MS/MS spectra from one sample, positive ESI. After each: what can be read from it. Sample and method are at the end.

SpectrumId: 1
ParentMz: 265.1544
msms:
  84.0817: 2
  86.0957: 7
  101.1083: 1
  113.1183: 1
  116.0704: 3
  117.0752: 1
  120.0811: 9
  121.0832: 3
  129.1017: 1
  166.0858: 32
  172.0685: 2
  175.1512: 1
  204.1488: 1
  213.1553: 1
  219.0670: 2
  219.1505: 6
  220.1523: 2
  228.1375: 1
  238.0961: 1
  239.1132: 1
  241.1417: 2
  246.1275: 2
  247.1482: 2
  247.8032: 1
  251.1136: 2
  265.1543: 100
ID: C14H21N2O3+; most likely C14H20N2O3 as [M+H]+. No structure assigned. Likely class: Carboxylic acids and derivatives. A better scan would help confirm this. Confidence 0.76. RT 1.7 min.
Ranked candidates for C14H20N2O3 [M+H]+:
  2-(5-aminopentanoylamino)-3-phenylpropanoic acid, NCCCCC(=O)NC(Cc1ccccc1)C(=O)O (15%)
  Valylphenylalanine, CC(C)C(N)C(=O)NC(Cc1ccccc1)C(=O)O (4%)
  other (81%)

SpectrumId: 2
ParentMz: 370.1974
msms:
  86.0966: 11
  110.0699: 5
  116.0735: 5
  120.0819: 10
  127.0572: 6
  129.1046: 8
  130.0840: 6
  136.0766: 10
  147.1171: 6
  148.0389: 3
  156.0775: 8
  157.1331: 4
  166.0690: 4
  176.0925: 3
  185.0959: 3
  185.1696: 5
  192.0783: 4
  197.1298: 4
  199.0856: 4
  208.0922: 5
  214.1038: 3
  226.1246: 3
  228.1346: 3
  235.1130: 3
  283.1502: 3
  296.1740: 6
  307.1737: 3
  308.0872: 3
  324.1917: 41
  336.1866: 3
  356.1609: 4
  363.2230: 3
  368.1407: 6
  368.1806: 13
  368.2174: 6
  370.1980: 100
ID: Mass differences fit CH2O2 to 324.1917. Low-mass fragments fit 136.0766 C8H10NO+, 120.0819 C8H10N+, 86.0966 C5H12N+. Commonly read as 136.0766 (tyrosine immonium), 120.0819 (phenylalanine immonium), 86.0966 (leucine or isoleucine immonium), though other structures fit. Formula: undetermined. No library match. RT 1.7 min.

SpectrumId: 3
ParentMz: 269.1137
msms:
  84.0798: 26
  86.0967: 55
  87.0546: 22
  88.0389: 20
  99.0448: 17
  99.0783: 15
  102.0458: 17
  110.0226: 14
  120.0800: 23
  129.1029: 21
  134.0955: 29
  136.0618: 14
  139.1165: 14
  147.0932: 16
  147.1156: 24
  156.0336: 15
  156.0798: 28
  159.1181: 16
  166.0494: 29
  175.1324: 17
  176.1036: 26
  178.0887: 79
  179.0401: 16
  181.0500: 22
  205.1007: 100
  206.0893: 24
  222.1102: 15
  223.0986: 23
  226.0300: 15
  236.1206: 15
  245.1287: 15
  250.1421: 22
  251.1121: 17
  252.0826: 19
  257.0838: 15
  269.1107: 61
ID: Low-mass fragments fit 87.0546 C3H7N2O+, 86.0967 C5H12N+, 84.0798 C5H10N+. Commonly read as 86.0967 (leucine or isoleucine immonium), 84.0798 (lysine or pipecolate immonium), though other structures fit. Formula: undetermined. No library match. RT 1.7 min.

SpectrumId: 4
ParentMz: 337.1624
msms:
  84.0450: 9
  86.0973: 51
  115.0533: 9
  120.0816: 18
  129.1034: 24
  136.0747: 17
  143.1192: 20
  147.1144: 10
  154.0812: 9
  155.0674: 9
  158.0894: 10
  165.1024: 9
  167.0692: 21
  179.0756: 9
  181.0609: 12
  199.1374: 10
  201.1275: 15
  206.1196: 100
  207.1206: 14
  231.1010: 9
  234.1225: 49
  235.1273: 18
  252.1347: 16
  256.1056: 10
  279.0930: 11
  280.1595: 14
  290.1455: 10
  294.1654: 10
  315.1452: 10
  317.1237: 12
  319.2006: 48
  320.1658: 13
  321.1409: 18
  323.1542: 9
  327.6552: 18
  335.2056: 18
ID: Low-mass fragments fit 143.1192 C7H15N2O+, 129.1034 C6H13N2O+, 86.0973 C5H12N+. Commonly read as 86.0973 (leucine or isoleucine immonium), though other structures fit. Ranked ion formulas (unconfirmed): C14H29N2O3S2+, score 0.09. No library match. RT 1.7 min.

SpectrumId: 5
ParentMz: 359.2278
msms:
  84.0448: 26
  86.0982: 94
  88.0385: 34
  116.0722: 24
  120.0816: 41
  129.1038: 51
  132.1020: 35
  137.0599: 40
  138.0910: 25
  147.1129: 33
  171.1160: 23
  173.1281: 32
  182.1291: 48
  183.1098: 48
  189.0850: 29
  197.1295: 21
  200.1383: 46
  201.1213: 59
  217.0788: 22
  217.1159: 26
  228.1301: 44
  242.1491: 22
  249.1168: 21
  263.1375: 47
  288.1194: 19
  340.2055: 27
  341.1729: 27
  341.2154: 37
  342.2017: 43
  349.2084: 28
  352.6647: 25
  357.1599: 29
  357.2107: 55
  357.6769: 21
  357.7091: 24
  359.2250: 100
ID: Mass differences fit NH3 to 342.2017, H2O to 341.2154. Low-mass fragments fit 120.0816 C8H10N+, 88.0385 C3H6NO2+, 84.0448 C4H6NO+. Commonly read as 120.0816 (phenylalanine immonium), 84.0448 (glutamate or glutamine fragment), though other structures fit. Formula: undetermined. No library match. RT 1.8 min.

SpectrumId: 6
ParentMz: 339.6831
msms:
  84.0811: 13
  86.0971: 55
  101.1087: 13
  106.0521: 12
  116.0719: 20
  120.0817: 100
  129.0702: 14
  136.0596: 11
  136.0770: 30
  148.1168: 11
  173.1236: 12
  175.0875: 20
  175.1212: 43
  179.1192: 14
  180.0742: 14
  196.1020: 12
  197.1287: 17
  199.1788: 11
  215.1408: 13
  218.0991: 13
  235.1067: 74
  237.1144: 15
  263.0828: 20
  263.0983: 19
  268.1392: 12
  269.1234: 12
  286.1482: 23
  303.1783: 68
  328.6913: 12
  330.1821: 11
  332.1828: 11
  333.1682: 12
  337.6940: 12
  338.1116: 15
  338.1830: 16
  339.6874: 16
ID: Low-mass fragments fit 136.0770 C8H10NO+, 120.0817 C8H10N+, 86.0971 C5H12N+. Commonly read as 136.0770 (tyrosine immonium), 120.0817 (phenylalanine immonium), 86.0971 (leucine or isoleucine immonium), though other structures fit. Formula: undetermined. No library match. RT 1.8 min.

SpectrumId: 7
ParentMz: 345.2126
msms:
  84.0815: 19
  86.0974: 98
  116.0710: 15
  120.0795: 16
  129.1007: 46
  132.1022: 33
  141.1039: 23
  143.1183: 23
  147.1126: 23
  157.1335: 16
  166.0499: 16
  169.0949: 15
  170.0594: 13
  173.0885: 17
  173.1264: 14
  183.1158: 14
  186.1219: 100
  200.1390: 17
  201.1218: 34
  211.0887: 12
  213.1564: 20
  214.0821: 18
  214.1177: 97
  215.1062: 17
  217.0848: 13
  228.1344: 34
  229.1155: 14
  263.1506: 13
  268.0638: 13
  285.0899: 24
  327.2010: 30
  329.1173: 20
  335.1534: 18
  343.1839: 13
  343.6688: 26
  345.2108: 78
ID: Mass differences fit H2O to 327.2010. Best ion formula, uncertain: C15H29N4O5+. Confidence 0.58. RT 1.8 min.

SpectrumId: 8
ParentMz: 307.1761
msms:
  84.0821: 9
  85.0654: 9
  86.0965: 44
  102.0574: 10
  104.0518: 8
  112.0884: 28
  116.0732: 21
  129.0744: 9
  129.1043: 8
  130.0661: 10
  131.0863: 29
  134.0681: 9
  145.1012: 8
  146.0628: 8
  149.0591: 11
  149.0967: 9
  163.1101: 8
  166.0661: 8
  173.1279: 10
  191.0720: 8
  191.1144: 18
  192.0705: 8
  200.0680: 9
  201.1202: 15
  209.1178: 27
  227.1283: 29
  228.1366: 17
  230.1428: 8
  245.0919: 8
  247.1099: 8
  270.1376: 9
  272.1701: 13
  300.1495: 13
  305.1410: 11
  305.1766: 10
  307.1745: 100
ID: Low-mass fragments fit 130.0661 C9H8N+, 86.0965 C5H12N+, 84.0821 C5H10N+. Commonly read as 130.0661 (indole methylene), 86.0965 (leucine or isoleucine immonium), 84.0821 (lysine or pipecolate immonium), though other structures fit. Formula: undetermined. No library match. RT 1.8 min.

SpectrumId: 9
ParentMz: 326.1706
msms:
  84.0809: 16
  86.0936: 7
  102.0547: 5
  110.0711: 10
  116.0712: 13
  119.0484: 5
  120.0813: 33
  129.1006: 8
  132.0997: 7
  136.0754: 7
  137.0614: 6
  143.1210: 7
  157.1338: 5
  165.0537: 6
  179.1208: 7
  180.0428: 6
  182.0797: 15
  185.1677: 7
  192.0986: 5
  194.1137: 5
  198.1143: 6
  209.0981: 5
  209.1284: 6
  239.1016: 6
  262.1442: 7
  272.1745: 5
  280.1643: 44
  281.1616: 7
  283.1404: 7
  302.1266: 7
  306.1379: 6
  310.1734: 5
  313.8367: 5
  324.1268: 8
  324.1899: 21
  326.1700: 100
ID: Mass differences fit CH2O2 to 280.1643. Low-mass fragments fit 120.0813 C8H10N+, 116.0712 C5H10NO2+, 84.0809 C5H10N+. Commonly read as 120.0813 (phenylalanine immonium), 84.0809 (lysine or pipecolate immonium), though other structures fit. Formula: undetermined. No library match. RT 1.7 min.

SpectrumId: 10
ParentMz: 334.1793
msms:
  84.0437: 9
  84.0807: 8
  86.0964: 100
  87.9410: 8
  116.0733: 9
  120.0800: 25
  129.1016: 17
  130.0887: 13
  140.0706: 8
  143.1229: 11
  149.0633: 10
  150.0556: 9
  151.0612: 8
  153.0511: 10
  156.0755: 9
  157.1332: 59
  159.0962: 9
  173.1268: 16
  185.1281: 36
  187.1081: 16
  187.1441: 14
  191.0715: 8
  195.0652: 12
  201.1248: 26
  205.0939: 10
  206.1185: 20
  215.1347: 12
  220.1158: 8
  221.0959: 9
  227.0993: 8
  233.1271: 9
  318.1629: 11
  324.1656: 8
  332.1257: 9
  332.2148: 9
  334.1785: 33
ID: Low-mass fragments fit 86.0964 C5H12N+, 84.0807 C5H10N+. Commonly read as 86.0964 (leucine or isoleucine immonium), though other structures fit. Formula: undetermined. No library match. RT 1.8 min.

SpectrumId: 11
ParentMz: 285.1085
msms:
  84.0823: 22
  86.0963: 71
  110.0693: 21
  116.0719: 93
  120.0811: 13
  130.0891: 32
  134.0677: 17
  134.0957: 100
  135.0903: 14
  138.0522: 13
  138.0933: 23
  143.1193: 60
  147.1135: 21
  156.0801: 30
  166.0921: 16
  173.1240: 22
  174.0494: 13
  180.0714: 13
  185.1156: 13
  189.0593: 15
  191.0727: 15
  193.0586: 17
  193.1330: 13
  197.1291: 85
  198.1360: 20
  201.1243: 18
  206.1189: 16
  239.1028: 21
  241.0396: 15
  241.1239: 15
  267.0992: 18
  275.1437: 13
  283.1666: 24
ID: Mass differences fit H2O to 267.0992, CH2O2 to 239.1028. Low-mass fragments fit 120.0811 C8H10N+, 116.0719 C5H10NO2+, 86.0963 C5H12N+. Commonly read as 86.0963 (leucine or isoleucine immonium), though other structures fit. Ranked ion formulas (unconfirmed): C12H17N2O6+, score 0.85. The first would be C12H16N2O6 as [M+H]+. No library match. RT 1.7 min.

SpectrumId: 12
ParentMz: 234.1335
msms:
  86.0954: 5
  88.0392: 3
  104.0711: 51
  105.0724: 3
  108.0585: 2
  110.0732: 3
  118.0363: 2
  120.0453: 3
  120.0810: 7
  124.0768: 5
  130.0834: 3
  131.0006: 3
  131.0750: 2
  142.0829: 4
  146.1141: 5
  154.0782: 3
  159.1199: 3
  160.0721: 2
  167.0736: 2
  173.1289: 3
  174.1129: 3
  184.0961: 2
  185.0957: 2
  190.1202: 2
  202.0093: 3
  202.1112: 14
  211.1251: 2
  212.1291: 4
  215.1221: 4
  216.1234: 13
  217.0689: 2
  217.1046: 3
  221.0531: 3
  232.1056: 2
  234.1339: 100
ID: Mass differences fit H2O to 216.1234. C10H20NO5+; most likely C10H19NO5 as [M+H]+. No structure assigned. Likely class: Carboxylic acids and derivatives. Confidence 0.89. RT 1.7 min.
Ranked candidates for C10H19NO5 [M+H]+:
  Hopantenic acid, CC(C)(CO)C(O)C(=O)NCCCC(=O)O (25%)
  Methyl pantothenate, COC(=O)CCNC(=O)C(O)C(C)(C)CO (11%)
  other (64%)

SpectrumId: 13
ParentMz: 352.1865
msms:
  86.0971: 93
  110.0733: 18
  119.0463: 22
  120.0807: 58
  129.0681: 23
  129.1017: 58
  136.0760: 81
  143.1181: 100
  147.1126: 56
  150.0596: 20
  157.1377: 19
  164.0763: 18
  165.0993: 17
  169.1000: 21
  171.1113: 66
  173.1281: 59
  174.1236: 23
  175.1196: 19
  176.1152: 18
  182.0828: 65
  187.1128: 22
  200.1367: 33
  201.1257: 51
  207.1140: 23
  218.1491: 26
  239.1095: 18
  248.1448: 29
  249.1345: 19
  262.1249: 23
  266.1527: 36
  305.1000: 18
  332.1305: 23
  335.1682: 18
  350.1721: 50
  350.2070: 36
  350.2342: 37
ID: Low-mass fragments fit 120.0807 C8H10N+, 86.0971 C5H12N+. Commonly read as 120.0807 (phenylalanine immonium), 86.0971 (leucine or isoleucine immonium), though other structures fit. Ranked ion formulas (unconfirmed): C17H26N3O5+, score 0.12. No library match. RT 1.7 min.

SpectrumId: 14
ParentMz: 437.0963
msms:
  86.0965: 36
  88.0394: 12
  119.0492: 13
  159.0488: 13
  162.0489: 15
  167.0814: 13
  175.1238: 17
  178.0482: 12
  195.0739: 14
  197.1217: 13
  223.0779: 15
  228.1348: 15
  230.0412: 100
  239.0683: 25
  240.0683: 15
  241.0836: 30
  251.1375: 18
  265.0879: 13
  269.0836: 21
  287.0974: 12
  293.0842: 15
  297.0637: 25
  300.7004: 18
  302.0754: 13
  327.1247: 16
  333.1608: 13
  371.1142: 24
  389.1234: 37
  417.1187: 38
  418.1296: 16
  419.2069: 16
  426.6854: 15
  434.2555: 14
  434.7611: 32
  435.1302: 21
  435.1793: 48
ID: Best ion formula, uncertain: C20H18N2NaO8+. This ion alone may not settle the call. RT 1.7 min.

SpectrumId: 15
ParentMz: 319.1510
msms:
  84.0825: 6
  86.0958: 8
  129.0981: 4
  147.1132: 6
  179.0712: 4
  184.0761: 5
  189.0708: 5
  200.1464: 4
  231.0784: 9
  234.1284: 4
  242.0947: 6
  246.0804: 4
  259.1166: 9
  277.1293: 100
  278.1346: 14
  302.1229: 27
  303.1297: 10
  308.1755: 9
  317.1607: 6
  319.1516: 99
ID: Mass differences fit NH3 to 302.1229. Low-mass fragments fit 86.0958 C5H12N+. Ranked ion formulas (unconfirmed): C13H23N2O7+, score 0.53; C14H27N2O2S2+, score 0.16. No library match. RT 1.7 min.

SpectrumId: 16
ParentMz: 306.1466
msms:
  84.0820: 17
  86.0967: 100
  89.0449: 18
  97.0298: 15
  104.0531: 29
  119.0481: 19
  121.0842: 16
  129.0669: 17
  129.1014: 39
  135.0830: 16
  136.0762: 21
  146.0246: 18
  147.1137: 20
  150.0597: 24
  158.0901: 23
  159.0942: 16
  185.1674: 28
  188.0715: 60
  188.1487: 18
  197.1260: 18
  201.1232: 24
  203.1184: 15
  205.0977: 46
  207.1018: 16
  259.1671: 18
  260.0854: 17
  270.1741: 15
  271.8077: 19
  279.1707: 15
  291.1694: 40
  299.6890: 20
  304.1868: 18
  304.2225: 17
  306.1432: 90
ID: Best ion formula, uncertain: C15H20N3O4+. Confidence 0.58. RT 1.7 min.
Ranked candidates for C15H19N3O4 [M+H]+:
  Thr-Trp, CC(O)C(N)C(=O)NC(Cc1c[nH]c2ccccc12)C(=O)O (37%)
  other (63%)

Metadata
Organism or sample type: Mus musculus
Instrument: Bruker impact HD (Q-TOF)
Material: cecum
Time: embryonic day 17.5
Title: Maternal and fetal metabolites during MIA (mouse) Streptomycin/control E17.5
